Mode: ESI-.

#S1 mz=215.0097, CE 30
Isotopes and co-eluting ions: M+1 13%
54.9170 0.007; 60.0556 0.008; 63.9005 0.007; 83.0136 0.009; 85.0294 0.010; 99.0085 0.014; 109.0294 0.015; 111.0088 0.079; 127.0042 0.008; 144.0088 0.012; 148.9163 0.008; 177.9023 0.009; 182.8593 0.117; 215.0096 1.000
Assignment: Best ion formula, uncertain: C10H3N2O4-. RT = 9.8 min

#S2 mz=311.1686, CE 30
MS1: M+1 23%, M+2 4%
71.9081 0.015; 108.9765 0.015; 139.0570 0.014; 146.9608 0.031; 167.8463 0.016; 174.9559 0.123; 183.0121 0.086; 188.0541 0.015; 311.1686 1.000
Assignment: Best ion formula, uncertain: C17H27O3S-. The call may need more than this one scan. RT = 9.8 min

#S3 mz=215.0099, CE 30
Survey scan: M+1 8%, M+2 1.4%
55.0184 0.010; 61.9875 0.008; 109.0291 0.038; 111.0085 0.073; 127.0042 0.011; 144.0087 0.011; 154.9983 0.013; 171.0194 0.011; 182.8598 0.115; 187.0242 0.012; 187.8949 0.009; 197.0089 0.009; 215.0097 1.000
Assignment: Best ion formula, uncertain: C10H3N2O4-. RT = 10.0 min

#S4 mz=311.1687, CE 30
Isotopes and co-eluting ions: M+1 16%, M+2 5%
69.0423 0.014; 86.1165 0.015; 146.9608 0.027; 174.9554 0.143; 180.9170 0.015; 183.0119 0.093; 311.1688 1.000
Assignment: Best ion formula, uncertain: C17H27O3S-. The call may need more than this one scan. RT = 10.0 min

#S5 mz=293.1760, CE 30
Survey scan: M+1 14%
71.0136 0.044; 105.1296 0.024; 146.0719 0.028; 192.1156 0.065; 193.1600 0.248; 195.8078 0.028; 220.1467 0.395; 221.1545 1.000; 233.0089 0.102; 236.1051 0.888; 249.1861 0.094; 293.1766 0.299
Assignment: [M-H]- of C17H26O4; probably CC(C)(C)C1=CC(O)(CCC(=O)O)C=C(C(C)(C)C)C1=O or a near isomer. Likely class: Prenol lipids. (p = 0.81). RT = 10.1 min.
Fragment ions: 71.0136: C3H3O2- | 193.1600: C13H21O- | 220.1467: C14H20O2-• | 221.1545: C14H21O2- (loss of C3H4O2) | 236.1051: C13H16O4-• | 249.1861: C16H25O2- (loss of CO2) | 293.1766: C17H25O4- precursor
Ranked candidates for C17H26O4 [M-H]-: CC(C)(C)C1=CC(O)(CCC(=O)O)C=C(C(C)(C)C)C1=O, p=44% | other, p=56%

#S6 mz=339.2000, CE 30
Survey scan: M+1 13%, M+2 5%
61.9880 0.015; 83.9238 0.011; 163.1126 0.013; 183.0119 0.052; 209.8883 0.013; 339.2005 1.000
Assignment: Ranked ion formulas (unconfirmed): C19H31O3S- (score 0.36, explains 50%). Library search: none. RT = 10.2 min

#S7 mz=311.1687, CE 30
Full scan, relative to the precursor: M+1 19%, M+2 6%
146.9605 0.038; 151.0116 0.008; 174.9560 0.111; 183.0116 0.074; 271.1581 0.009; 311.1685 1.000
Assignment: The ion is C17H27O3S-. A better scan would help confirm this. RT = 10.2 min

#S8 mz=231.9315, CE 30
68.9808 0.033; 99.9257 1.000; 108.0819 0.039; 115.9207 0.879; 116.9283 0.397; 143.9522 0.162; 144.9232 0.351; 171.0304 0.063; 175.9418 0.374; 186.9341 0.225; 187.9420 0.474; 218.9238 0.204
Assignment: Likely inorganic or metal-containing ion. (p = 0.80). RT = 10.2 min

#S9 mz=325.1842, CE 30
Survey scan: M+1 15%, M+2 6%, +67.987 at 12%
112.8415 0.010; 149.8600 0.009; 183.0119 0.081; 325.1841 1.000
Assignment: Ion C18H29O3S-, likely [M-H]- of C18H30O3S; structure open. Likely class: Benzene and substituted derivatives. (p = 0.79). RT = 10.3 min.
Fragment ions: 183.0119: C8H7O3S- | 325.1841: C18H29O3S- precursor
Ranked candidates for C18H30O3S [M-H]-: Dodecylbenzenesulfonic acid, CCCCCCCCCCCCc1ccc(S(=O)(=O)O)cc1, p=32% | 4-dodecan-3-ylbenzenesulfonic acid, CCCCCCCCCC(CC)c1ccc(S(=O)(=O)O)cc1, p=10% | 2-dodecylbenzenesulfonic acid, CCCCCCCCCCCCc1ccccc1S(=O)(=O)O, p=5% | other, p=53%

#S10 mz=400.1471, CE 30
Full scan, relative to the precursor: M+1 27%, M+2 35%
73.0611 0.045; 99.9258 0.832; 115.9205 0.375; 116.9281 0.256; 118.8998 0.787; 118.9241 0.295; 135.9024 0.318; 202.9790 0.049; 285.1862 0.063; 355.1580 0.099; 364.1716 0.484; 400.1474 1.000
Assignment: Likely chromium adduct ion: CrC18H33O4Cl-. (p = 0.57). RT = 10.3 min

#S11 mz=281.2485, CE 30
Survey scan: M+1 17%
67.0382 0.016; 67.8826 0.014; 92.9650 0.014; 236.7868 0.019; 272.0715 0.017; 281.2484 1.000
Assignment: The ion is C18H33O2-. RT = 10.3 min

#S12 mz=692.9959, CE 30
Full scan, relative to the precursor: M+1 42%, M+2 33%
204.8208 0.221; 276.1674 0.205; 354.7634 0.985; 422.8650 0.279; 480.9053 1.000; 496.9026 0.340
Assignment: Likely inorganic or metal-containing ion. (p = 0.80). RT = 10.3 min

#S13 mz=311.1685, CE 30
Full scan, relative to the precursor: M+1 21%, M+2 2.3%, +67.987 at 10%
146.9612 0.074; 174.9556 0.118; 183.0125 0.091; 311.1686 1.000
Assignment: Ion C17H27O3S-, likely [M-H]- of C17H28O3S; structure open. RT = 10.5 min

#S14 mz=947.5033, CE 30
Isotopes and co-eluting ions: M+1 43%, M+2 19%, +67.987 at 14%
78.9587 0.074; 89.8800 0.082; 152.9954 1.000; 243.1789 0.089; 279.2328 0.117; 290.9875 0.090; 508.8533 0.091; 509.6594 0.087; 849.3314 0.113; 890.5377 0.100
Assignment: Ion C45H82NaO15P2-, likely [M+Na-2H]- of C45H84O15P2; structure open. Likely class: Glycerophospholipids. Another ion of the same compound would help confirm this. (p = 0.86). RT = 10.6 min.
Fragment ions: 78.9587: O3P- | 279.2328: C18H31O2-

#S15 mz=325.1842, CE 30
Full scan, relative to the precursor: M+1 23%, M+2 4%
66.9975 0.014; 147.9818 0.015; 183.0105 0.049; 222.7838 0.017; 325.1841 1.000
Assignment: Best ion formula, uncertain: C18H29O3S-. RT = 10.6 min

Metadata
Instrument: Thermo Q Exactive Orbitrap
Run type: pooled QC
Method: negative mode
Run details: genotype: CHCHD10 S55L Het; sample source: Heart; treatment: Control Diet; chromatography: Reversed phase; Imtakt Cadenza CD-C18 (150 x 2.1mm, 3um)
Dataset: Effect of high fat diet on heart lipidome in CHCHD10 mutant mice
